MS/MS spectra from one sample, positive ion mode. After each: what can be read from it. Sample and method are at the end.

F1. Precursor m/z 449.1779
105.033/14 <C7H5O+>
139.114/6
149.025/27 <C8H5O3+>
149.060/100 <C9H9O2+>
150.062/11
203.126/5
229.068/5
333.098/6 <C15H18NaO7+ (loss of C6H12O2)>
447.275/11
449.177/41 <C21H30NaO9+ (precursor)>
Call: Ion formula probably C21H30NaO9+. This scan alone may not settle the call. Eluted at 308 s.

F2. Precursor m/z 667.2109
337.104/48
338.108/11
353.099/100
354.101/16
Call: Tentative formulas, best first: C27H39O19+ (95% of fragment height). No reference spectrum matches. Eluted at 308 s.

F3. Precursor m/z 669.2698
169.101/11 <C13H13+>
227.143/15
337.104/37
353.100/47
354.102/12
489.207/14 <C24H34NaO9+ (loss of C6H12O6)>
549.230/28
609.251/59 <C28H42NaO13+ (loss of C2H4O2)>
610.251/22
669.270/100 <C30H46NaO15+ (precursor)>
Call: Ion formula probably C30H46NaO15+. Eluted at 318 s.

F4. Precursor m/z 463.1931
137.054/4
149.059/4
237.058/4
243.084/10
341.152/5
347.107/16 <C16H20NaO7+ (loss of C6H12O2)>
461.254/4
461.295/5
463.195/100 <C22H32NaO9+ (precursor)>
Call: Ion formula probably C22H32NaO9+. This scan alone may not settle the call. Eluted at 324 s.

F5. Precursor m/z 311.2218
95.047/6 <C6H7O+>
105.033/31 <C7H5O+>
105.066/7
119.048/19 <C8H7O+ (loss of C10H24O3)>
119.087/7 <C9H11+ (loss of C9H20O4)>
131.087/6 <C10H11+ (loss of C8H20O4)>
149.059/100 <C9H9O2+ (loss of C9H22O2)>
157.101/7 <C12H13+ (loss of C6H18O4)>
209.119/8 <C12H17O3+ (loss of C6H14O)>
215.024/11
Call: Composition C18H31O4+; not identified further. This scan alone may not settle the call. Eluted at 328 s.

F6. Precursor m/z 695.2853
253.154/7 <C16H22NaO+>
254.162/9
337.105/8
371.205/11
409.161/11 <C22H26NaO6+>
455.200/18 <C24H32NaO7+>
575.241/15
635.266/43 <C30H44NaO13+ (loss of C2H4O2)>
636.265/15
695.283/100 <C32H48NaO15+ (precursor)>
Call: Ion formula probably C32H48NaO15+. Eluted at 331 s.

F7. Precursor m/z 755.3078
313.179/7
409.163/9
455.198/6
515.226/7
575.246/9 <C28H40NaO11+ (loss of C6H12O6)>
635.263/14
636.269/10
695.288/44 <C32H48NaO15+ (loss of C2H4O2)>
696.291/16
755.308/100 <C34H52NaO17+ (precursor)>
Call: Ion formula probably C34H52NaO17+. Eluted at 332 s.

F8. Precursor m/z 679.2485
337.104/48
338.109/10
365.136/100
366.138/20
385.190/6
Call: Tentative formulas, best first: C29H43O18+ (93% of fragment height). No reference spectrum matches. Eluted at 333 s.

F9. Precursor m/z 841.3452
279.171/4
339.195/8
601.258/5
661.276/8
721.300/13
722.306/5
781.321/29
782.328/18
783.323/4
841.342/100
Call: Precursor loses C2H4O2 to 781.321, C6H12O6 to 661.276. No formula scored well. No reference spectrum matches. Eluted at 343 s.

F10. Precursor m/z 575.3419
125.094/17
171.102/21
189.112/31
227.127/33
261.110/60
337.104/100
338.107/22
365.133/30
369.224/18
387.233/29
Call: Ion formula probably C29H51O11+. Much of the strong signal is not assigned to this ion. Eluted at 343 s.

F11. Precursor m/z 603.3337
125.095/36 <C8H13O+>
171.102/20 <C9H15O3+>
189.113/50 <C9H17O4+>
227.128/100 <C12H19O4+>
365.137/27
397.222/58 <C21H33O7+>
398.224/18
415.233/68 <C21H35O8+ (loss of C9H16O4)>
416.232/16
567.317/16 <C30H47O10+ (loss of 2 H2O)>
Call: Ion formula probably C30H51O12+. Another ion of the same compound would help confirm this. Eluted at 350 s.

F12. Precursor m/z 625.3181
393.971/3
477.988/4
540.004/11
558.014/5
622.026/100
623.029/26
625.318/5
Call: Ion formula probably C30H50NaO12+. This scan alone may not settle the call. Much of the strong signal is not assigned to this ion. Eluted at 350 s.

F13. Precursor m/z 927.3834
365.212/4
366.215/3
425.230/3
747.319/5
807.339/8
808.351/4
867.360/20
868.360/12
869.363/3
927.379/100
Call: Precursor loses C2H4O2 to 867.360, C6H12O6 to 747.319. No formula scored well. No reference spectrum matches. Eluted at 353 s.

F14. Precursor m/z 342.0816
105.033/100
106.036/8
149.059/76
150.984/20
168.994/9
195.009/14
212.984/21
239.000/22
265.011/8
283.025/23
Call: Reads as calcium adduct ion (CaC17H19N2OCl+). Eluted at 360 s.

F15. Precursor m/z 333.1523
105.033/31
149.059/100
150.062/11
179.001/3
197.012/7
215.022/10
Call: Tentatively Diethylene glycol dibenzoate, O=C(OCCOCCOC(=O)c1ccccc1)c1ccccc1 (C18H18O5, [M+NH4]+). What was isolated is the M+1 isotope of that ion. Eluted at 361 s.

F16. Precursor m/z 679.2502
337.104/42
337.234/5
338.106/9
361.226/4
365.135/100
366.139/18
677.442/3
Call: Likely formula C19H20O5 ([2M+Na]+, ion C38H40NaO10+). Another ion of the same compound would help confirm this. Eluted at 372 s.

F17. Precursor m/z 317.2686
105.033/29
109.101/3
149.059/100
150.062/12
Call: Likely formula C18H36O4 ([M+H]+, ion C18H37O4+). Eluted at 373 s.

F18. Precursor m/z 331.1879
105.033/22 <C7H5O+>
119.047/6 <C6H8NaO+>
149.060/100 <C9H9O2+ (loss of C9H19NaO2)>
150.063/14
163.074/7
Call: Tentatively 2-(2-heptoxyethoxy)ethyl benzoate, CCCCCCCOCCOCCOC(=O)c1ccccc1 (C18H28O4, [M+Na]+). Eluted at 384 s.
Candidates for C18H28O4 [M+Na]+, with the chance of each: 2-(2-heptoxyethoxy)ethyl benzoate, CCCCCCCOCCOCCOC(=O)c1ccccc1 (0.58); not listed (0.42)

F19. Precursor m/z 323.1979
109.003/7
136.998/100 <C3H6O4P+ (loss of C12H26O)>
138.003/5
155.011/11 <C3H8O5P+ (loss of C12H24)>
167.086/8
190.948/5
211.071/6 <C7H16O5P+ (loss of C8H16)>
215.021/14
Call: Likely butyl 3-dibutoxyphosphorylpropanoate, CCCCOC(=O)CCP(=O)(OCCCC)OCCCC (C15H31O5P, [M+H]+). Class: Organic phosphonic acids and derivatives. Eluted at 388 s.
Candidates for C15H31O5P [M+H]+, with the chance of each: butyl 3-dibutoxyphosphorylpropanoate, CCCCOC(=O)CCP(=O)(OCCCC)OCCCC (0.71); not listed (0.29)

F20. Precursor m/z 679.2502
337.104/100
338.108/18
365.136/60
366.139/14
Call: Likely formula C19H20O5 ([2M+Na]+, ion C38H40NaO10+). Another ion of the same compound would help confirm this. Eluted at 394 s.

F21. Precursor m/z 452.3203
89.058/25
145.123/20 <C8H17O2+>
149.059/18 <C9H9O2+>
155.070/100 <C8H11O3+>
156.075/16
157.087/26 <C8H13O3+>
163.131/28
173.081/17 <C8H13O4+>
217.108/15 <C10H17O5+>
317.195/36
Call: Tentatively Bis[2-(2-butoxyethoxy)ethyl] hexandioate, CCCCOCCOCCOC(=O)CCCCC(=O)OCCOCCOCCCC (C22H42O8, [M+NH4]+). Eluted at 399 s.
Candidates for C22H42O8 [M+NH4]+, with the chance of each: Bis[2-(2-butoxyethoxy)ethyl] hexandioate, CCCCOCCOCCOC(=O)CCCCC(=O)OCCOCCOCCCC (0.66); bis[2-[2-(2-methylpropoxy)ethoxy]ethyl] hexanedioate, CC(C)COCCOCCOC(=O)CCCCC(=O)OCCOCCOCC(C)C (0.05); not listed (0.29)

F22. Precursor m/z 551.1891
105.033/14 <C7H5O+>
149.059/100 <C9H9O2+>
150.064/8
163.072/5
193.085/6 <C11H13O3+>
333.094/14 <C17H17O7+>
337.205/5
548.380/7
Call: Likely formula C30H30O10 ([M+H]+, ion C30H31O10+). Eluted at 403 s.
Candidates for C30H30O10 [M+H]+, with the chance of each: O=C(OCCOCCOC(=O)c1ccccc1C(=O)OCCOCCOC(=O)c1ccccc1)c1ccccc1 (in silico) (0.19); not listed (0.81)

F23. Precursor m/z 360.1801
105.033/89 <C7H5O+>
106.036/7
163.075/100 <C10H11O2+ (loss of C10H15NO3)>
164.079/9
179.001/5
197.013/9
215.023/13
Call: Tentatively Di(propylene glycol) dibenzoate, CC(COCC(C)OC(=O)c1ccccc1)OC(=O)c1ccccc1 (C20H22O5, [M+NH4]+). Class: Benzene and substituted derivatives. Eluted at 404 s.
Candidates for C20H22O5 [M+NH4]+, with the chance of each: Di(propylene glycol) dibenzoate, CC(COCC(C)OC(=O)c1ccccc1)OC(=O)c1ccccc1 (0.62); 2-(2-benzoyloxypropoxy)propyl benzoate, CC(COC(=O)c1ccccc1)OCC(C)OC(=O)c1ccccc1 (0.14); 2-(1-benzoyloxypropan-2-yloxy)propyl benzoate, CC(COC(=O)c1ccccc1)OC(C)COC(=O)c1ccccc1 (0.06); 3-(3-benzoyloxypropoxy)propyl benzoate, O=C(OCCCOCCCOC(=O)c1ccccc1)c1ccccc1 (0.04); not listed (0.14)

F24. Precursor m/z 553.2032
105.032/4 <C5H6NaO+>
149.060/8 <C9H9O2+>
163.078/9
333.094/32
334.101/4
431.164/16 <C21H28NaO8+ (loss of C7H6O2)>
550.311/6
551.320/14
551.653/12
553.202/100 <C28H34NaO10+ (precursor)>
Call: Ion formula probably C28H34NaO10+. This scan alone may not settle the call. Eluted at 410 s.

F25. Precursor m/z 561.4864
121.065/11 <C8H9O+>
133.084/8
151.148/7 <C11H19+>
307.263/16 <C20H35O2+>
321.279/7 <C21H37O2+>
405.375/10 <C27H49O2+ (loss of C9H16O2)>
419.388/7 <C28H51O2+ (loss of C8H14O2)>
543.473/14 <C36H63O3+ (loss of H2O)>
559.382/16
561.486/100 <C36H65O4+ (precursor)>
Call: Composition C36H65O4+; not identified further. Class: Fatty Acyls. Eluted at 411 s.

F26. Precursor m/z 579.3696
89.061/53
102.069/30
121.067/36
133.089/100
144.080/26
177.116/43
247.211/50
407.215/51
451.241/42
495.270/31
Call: Low-mass fragments fit 89.061 C4H9O2+. No formula scored well. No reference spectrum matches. Eluted at 414 s.

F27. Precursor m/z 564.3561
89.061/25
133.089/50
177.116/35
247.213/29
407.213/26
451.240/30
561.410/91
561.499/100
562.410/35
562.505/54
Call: Low-mass fragments fit 89.061 C4H9O2+. No formula scored well. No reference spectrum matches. Eluted at 414 s.

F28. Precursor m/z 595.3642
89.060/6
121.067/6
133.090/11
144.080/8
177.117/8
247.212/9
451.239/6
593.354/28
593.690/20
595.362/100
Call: Low-mass fragments fit 89.060 C4H9O2+. No formula scored well. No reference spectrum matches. Eluted at 414 s.

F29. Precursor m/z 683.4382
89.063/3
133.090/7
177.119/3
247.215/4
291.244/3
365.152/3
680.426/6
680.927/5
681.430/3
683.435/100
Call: Ion formula probably C35H64NaO11+. This scan alone may not settle the call. Eluted at 419 s.

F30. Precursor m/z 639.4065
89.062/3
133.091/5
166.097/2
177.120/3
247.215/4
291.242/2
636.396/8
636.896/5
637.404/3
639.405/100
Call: Ion formula probably C33H60NaO10+. This scan alone may not settle the call. Eluted at 420 s.

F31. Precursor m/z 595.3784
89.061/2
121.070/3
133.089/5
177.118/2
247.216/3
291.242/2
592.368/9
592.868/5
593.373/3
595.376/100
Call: Ion formula probably C31H56NaO9+. This scan alone may not settle the call. Eluted at 423 s.

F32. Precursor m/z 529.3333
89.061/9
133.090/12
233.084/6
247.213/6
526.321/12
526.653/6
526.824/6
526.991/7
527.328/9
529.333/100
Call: Ion formula probably C26H51NaO7P+. Another ion of the same compound would help confirm this. Eluted at 428 s.

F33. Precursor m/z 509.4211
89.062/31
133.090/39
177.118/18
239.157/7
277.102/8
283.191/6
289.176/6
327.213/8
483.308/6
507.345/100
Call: Low-mass fragments fit 89.062 C4H9O2+. No formula scored well. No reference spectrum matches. Eluted at 437 s.

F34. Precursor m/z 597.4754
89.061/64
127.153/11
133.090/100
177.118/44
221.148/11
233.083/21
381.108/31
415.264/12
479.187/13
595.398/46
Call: Low-mass fragments fit 89.061 C4H9O2+. No formula scored well. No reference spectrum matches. Eluted at 438 s.

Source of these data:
Organism or sample type: Homo sapiens
Instrument: maXis
Study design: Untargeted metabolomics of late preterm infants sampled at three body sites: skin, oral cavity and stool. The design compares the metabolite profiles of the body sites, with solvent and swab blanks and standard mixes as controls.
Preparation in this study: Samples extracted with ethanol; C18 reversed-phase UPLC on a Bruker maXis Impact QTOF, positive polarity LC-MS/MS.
Method: C18 RP-UPLC maXis Impact positive mode
Clinical group: healthy late preterm infant
Material: skin swab
MassIVE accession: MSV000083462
